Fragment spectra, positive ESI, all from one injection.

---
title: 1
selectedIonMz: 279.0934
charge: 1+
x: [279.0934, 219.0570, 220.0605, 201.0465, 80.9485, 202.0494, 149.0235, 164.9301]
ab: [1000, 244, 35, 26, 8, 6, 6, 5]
Ion formula probably C18H16OP+. Elutes at 4.2 min.

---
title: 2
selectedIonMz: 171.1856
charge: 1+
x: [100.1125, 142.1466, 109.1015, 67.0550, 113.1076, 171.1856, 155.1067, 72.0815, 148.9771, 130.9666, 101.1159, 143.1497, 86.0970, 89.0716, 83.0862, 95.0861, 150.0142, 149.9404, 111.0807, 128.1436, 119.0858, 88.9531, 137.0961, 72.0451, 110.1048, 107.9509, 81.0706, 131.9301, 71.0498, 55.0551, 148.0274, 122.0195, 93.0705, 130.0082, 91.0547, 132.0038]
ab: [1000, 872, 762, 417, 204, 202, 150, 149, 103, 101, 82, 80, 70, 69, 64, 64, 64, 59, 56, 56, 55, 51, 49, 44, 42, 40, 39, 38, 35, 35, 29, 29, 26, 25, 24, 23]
label: ["C6H14N+ loss of C4H9N", null, null, "C5H7+", "C6H13N2+ loss of C4H10", "C10H23N2+ precursor", null, "C4H10N+ loss of C6H13N", null, null, null, null, "C5H12N+ loss of C5H11N", null, "C6H11+ loss of C4H12N2", null, null, null, null, "C8H18N+ loss of C2H5N", null, null, null, null, null, null, null, null, null, null, null, null, null, null, null, null]
Ion C10H23N2+, likely [M+H]+ of C10H22N2; structure open. (p = 0.84). Elutes at 4.2 min.

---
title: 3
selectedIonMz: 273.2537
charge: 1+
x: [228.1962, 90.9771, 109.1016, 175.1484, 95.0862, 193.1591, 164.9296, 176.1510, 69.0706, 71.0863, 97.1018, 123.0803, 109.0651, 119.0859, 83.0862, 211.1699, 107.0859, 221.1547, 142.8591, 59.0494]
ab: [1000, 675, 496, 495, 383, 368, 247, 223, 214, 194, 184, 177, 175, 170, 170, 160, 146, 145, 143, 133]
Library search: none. Formula: undetermined. Precursor loses C2H7N to 228.1962. By mass alone: 97.1018 C7H13+, 83.0862 C6H11+, 59.0494 C3H7O+. Elutes at 4.2 min.

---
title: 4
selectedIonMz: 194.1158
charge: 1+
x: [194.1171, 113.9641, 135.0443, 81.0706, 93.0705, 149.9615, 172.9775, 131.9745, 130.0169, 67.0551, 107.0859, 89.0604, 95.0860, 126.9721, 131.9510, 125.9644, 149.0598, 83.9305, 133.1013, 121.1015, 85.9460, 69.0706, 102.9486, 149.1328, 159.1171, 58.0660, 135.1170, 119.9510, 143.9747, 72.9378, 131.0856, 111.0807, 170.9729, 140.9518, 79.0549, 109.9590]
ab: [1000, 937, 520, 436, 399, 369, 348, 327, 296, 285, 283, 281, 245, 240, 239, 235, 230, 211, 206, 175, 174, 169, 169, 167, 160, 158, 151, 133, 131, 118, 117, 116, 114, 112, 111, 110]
Ion formula probably C9H17NNaO2+. This ion alone may not settle the call. Some main peaks are unassigned, so the spectrum may be mixed. Elutes at 4.2 min.

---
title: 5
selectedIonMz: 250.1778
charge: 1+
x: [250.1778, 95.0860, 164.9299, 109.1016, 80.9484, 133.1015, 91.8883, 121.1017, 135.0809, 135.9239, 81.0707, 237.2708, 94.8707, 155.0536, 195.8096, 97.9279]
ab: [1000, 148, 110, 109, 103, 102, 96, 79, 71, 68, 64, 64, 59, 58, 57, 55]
The ion is C13H25NNaO2+. This ion alone may not settle the call. Elutes at 4.2 min.

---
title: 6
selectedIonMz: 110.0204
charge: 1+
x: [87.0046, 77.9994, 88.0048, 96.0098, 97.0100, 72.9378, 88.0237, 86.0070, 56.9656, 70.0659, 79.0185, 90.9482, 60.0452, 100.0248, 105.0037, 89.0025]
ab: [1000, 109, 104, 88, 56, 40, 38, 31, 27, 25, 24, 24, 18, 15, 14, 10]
Probably not a sample metabolite as such: magnesium adduct ion, MgC2H4N3O+. A better scan would help confirm this. (p = 0.89). Elutes at 4.2 min.

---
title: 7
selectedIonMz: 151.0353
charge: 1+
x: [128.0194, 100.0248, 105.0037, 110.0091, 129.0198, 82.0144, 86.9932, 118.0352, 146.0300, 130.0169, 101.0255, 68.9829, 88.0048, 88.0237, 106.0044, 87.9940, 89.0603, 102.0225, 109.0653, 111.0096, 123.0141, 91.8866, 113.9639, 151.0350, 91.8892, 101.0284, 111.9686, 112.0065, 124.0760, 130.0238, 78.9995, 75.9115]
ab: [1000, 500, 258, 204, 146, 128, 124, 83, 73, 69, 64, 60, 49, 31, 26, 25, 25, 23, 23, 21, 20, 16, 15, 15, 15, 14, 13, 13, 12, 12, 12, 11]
Probably not a sample metabolite as such: magnesium adduct ion, MgC5H7N2O2+. (p = 0.79). Elutes at 4.3 min.

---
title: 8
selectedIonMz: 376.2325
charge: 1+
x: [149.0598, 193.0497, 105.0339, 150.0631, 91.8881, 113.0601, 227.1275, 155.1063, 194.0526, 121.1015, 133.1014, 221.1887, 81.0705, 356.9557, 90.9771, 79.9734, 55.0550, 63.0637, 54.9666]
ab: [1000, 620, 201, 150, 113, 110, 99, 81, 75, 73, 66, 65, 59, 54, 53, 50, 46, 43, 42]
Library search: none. Formula: undetermined. By mass alone: 133.1014 C10H13+, 121.1015 C9H13+, 113.0601 C6H9O2+, 81.0705 C6H9+. Elutes at 4.3 min.

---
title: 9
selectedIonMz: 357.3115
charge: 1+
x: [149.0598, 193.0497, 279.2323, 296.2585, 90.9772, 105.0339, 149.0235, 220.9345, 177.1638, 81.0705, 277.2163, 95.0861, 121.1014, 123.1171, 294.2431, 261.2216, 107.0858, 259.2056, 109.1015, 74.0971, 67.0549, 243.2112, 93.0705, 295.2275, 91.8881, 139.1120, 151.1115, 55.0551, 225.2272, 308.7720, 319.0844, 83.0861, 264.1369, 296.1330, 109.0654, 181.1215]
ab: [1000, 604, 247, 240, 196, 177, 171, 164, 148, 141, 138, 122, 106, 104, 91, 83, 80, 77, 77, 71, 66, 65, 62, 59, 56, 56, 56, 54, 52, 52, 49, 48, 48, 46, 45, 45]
label: ["C9H9O2+", null, "C18H31O2+ loss of C2H10N2O", "C18H34NO2+ loss of C2H7NO", null, "C7H5O+", null, null, "C13H21+", "C6H9+", null, "C7H11+", "C9H13+", "C9H15+", "C18H32NO2+ loss of C2H9NO", "C18H29O+ loss of C2H12N2O2", "C8H11+", null, "C8H13+", "C4H12N+", "C5H7+", "C18H27+", "C7H9+", null, null, "C9H15O+", "C10H15O+", "C4H7+", null, null, null, "C6H11+", null, null, "C7H9O+", null]
Ion formula probably C20H41N2O3+. The call may need more than this one scan. (p = 0.63). Elutes at 4.3 min.
Structure candidates for C20H40N2O3 [M+H]+, most likely first: carboxymethyl-dimethyl-[3-(tridecanoylamino)propyl]azanium, CCCCCCCCCCCCC(=O)NCCC[N+](C)(C)CC(=O)[O-], p=0.18; 2,5-diaminopentanoic acid pentadecanoic acid, CCCCCCCCCCCCCCC(=O)NC(CCCN)C(=O)O, p=0.12; something else, p=0.70

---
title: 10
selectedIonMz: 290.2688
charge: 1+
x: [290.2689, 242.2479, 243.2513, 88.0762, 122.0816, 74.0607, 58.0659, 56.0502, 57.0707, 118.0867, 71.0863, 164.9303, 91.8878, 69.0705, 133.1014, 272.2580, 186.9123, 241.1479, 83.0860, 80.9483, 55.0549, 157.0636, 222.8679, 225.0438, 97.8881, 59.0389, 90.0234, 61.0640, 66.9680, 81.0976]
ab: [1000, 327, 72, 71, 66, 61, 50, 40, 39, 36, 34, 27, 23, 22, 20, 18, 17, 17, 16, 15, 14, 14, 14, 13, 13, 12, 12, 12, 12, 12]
label: ["C16H36NO3+ precursor", "C15H32NO+ loss of CH4O2", null, "C4H10NO+", "C4H12NO3+", "C3H8NO+", "C3H8N+", "C3H6N+", "C4H9+", "C5H12NO2+", "C5H11+", null, null, "C5H9+", "C10H13+", null, null, null, "C6H11+", null, "C4H7+", null, null, null, null, null, null, null, null, null]
Ion formula probably C16H36NO3+. (p = 0.86). Elutes at 4.3 min.

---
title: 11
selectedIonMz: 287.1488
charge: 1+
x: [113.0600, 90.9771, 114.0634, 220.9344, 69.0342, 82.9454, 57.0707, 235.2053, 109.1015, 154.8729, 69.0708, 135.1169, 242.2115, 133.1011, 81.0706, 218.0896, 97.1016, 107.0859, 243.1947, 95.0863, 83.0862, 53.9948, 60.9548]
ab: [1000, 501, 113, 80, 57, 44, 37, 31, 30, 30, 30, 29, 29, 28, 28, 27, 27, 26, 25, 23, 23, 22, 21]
label: ["C6H9O2+", null, null, null, "C4H5O+", null, null, null, null, null, null, null, null, null, null, null, null, null, null, null, null, null, null]
[M+H]+ of C14H22O6, probably C=C(C)C(=O)OCCOCCOCCOC(=O)C(=C)C. (p = 0.71). Elutes at 4.3 min.
Structure candidates for C14H22O6 [M+H]+, most likely first: C=C(C)C(=O)OCCOCCOCCOC(=O)C(=C)C, p=0.71; something else, p=0.29

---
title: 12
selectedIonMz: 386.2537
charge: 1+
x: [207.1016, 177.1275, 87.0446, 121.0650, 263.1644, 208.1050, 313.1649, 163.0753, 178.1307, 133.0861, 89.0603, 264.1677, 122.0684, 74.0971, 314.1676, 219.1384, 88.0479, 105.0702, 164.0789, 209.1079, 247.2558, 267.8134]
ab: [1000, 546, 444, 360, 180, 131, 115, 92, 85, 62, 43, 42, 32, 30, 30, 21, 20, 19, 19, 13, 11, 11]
label: ["C12H15O3+", "C12H17O+", "C4H7O2+", "C8H9O+", null, null, "C16H25O6+ loss of C4H11N", "C10H11O2+", null, "C6H13O3+", "C4H9O2+", null, null, null, null, null, null, null, null, null, null, null]
[M+NH4]+ of C20H32O6, probably Cc1cc(CCC(=O)OCCOCCOCCO)cc(C(C)(C)C)c1O. (p = 0.79). Elutes at 4.3 min.
Structure candidates for C20H32O6 [M+NH4]+, most likely first: Cc1cc(CCC(=O)OCCOCCOCCO)cc(C(C)(C)C)c1O, p=0.79; something else, p=0.21

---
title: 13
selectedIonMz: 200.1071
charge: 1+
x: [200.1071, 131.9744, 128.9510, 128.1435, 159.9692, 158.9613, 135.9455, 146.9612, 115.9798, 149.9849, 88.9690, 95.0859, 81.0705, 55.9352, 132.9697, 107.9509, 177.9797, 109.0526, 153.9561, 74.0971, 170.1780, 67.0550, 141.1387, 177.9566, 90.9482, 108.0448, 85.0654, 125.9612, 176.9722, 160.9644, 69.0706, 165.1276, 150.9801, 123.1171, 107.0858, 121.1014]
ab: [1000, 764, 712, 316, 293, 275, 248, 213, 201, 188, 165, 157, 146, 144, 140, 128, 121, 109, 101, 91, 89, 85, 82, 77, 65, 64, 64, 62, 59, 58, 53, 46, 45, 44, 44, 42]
Ion formula probably C13H14NO+. The call may need more than this one scan. Some main peaks are unassigned, so the spectrum may be mixed. Elutes at 4.4 min.

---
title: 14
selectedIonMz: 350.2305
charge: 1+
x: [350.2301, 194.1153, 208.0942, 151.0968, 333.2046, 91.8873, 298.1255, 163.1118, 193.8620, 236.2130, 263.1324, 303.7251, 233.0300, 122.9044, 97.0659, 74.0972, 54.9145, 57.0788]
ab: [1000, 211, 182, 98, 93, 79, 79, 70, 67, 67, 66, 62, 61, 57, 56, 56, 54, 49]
label: ["C18H33NNaO4+ precursor", "C9H17NNaO2+", "C9H15NNaO3+", "C6H15O4+", "C18H30NaO4+ loss of NH3", null, null, "C11H15O+", null, null, null, null, null, null, "C6H9O+", "C4H12N+", null, null]
Ion formula probably C18H33NNaO4+. A better scan would help confirm this. (p = 0.84). Elutes at 4.4 min.

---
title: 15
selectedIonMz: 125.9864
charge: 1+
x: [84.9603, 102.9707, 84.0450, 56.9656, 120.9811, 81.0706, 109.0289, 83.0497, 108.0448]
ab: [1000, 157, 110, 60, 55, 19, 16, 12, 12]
Probably not a sample metabolite as such: calcium adduct ion, CaC3H4NO2+. (p = 0.65). Elutes at 4.4 min.

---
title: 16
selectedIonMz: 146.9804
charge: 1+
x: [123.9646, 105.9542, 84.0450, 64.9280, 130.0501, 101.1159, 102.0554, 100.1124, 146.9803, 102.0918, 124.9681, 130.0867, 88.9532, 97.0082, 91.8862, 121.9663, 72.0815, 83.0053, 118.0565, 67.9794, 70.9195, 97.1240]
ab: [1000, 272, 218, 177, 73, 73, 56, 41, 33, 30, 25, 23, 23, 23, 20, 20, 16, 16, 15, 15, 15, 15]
Likely inorganic or metal-containing ion. (p = 0.80). Elutes at 4.4 min.

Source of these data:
Sample origin: Homo sapiens
Acquired on: Q Exactive
Study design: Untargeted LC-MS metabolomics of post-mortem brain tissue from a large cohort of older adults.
Run details: material: brain tissue
Study: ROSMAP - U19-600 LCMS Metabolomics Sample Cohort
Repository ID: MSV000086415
